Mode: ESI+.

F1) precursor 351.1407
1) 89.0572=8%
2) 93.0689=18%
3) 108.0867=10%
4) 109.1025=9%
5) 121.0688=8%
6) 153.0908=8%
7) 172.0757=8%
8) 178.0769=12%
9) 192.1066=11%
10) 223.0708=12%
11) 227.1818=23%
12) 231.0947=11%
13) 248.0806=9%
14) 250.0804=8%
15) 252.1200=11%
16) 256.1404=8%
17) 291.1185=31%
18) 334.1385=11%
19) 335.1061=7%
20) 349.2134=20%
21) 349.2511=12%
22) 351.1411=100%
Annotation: Best ion formula, uncertain: C16H24NaO7+. Retention 3.0 min.

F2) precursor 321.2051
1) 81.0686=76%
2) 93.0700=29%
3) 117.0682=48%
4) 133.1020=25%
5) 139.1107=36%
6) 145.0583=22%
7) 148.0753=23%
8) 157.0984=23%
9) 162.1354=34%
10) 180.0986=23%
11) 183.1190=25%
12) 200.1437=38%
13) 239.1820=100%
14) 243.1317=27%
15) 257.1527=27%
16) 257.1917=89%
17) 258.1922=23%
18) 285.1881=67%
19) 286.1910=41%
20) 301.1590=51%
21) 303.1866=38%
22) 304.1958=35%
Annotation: Best ion formula, uncertain: C19H29O4+. Some main peaks are unassigned, so the spectrum may be mixed. Retention 3.0 min.

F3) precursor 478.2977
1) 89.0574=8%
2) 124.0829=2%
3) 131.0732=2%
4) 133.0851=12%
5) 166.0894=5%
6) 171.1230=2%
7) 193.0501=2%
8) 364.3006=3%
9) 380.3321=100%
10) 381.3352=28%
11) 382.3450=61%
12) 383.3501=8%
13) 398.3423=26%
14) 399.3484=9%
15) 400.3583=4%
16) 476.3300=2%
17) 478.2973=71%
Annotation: Best ion formula, uncertain: C27H44NO4S+. Retention 3.0 min.

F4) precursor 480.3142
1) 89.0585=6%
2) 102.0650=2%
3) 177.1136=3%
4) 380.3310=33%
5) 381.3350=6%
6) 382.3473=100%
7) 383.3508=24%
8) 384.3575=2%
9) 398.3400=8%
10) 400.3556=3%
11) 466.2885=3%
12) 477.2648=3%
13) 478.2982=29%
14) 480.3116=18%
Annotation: Best ion formula, uncertain: C27H46NO4S+. This scan alone may not settle the call. Retention 3.1 min.

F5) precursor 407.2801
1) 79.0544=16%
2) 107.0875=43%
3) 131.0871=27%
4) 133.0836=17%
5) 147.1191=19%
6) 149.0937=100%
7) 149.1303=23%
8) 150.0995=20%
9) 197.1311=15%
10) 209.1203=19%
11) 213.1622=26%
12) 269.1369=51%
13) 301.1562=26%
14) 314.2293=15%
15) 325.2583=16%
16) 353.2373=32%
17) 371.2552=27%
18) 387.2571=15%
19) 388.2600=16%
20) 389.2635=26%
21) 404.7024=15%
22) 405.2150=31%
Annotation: The ion is C24H39O5+. This scan alone may not settle the call. Some main peaks are unassigned, so the spectrum may be mixed. Retention 3.1 min.

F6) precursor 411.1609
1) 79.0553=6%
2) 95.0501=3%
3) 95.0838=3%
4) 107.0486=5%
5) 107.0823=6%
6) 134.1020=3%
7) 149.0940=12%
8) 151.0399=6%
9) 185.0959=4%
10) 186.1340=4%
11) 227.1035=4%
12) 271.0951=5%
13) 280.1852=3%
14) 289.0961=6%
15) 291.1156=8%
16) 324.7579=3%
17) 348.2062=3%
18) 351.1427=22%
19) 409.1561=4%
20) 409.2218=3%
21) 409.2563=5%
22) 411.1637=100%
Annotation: Fragments with one fitting formula: 107.0486 C7H7O+. Formula: undetermined. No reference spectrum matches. Retention 3.1 min.

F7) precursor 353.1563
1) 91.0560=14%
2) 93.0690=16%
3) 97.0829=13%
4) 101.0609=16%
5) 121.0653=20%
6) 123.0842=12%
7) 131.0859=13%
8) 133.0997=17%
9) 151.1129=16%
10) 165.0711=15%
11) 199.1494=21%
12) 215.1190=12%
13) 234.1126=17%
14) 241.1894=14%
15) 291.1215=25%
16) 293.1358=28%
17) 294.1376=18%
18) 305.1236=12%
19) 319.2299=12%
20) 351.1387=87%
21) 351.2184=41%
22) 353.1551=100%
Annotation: Best ion formula, uncertain: C16H26NaO7+. Retention 3.1 min.

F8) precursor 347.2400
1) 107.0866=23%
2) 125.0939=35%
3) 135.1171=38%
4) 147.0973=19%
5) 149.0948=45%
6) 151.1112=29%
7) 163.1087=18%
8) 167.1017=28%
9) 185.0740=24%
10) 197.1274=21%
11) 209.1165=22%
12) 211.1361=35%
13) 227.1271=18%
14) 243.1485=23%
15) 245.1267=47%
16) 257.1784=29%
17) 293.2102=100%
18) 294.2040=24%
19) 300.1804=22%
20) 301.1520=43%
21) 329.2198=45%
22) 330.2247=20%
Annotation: Fragments with one fitting formula: 151.1112 C10H15O+. Formula: undetermined. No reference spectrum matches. Retention 3.1 min.

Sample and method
Sample origin: Homo sapiens
Mass spectrometer: maXis
Preparation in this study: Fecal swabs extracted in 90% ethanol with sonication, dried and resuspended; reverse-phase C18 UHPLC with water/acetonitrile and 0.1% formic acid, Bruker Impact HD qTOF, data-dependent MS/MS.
Extract: 90% ethanol
Material: feces (swab extract)
Dataset: AMG 500 09202016
Tags: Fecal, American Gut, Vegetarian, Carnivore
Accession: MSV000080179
